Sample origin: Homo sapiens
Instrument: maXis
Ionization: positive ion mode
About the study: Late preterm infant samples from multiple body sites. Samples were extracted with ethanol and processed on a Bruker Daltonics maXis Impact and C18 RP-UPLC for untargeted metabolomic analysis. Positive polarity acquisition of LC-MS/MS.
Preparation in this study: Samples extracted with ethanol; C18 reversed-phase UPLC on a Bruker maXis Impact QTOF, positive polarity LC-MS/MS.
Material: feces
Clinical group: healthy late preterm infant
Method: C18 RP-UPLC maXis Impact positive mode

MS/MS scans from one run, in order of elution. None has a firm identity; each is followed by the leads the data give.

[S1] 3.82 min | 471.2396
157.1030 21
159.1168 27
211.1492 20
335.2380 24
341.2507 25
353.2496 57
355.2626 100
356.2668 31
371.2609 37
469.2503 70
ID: Fragments with one fitting formula: 159.1168 C12H15+. No formula scored well. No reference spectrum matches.

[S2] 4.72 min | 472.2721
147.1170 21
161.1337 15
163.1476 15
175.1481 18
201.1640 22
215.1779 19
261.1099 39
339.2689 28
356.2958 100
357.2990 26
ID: Composition C24H42NO6S+; not identified further.

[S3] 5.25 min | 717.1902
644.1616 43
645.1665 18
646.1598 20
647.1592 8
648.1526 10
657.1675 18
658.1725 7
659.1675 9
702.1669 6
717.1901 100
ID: Neutral losses: C2H4O2 to 657.1675. No formula scored well. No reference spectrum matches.

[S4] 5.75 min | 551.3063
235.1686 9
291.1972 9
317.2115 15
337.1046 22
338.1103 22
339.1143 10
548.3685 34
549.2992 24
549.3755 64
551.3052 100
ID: Best ion formula, uncertain: C30H47O7S+. This scan alone may not settle the call. Much of the strong signal is not assigned to this ion.
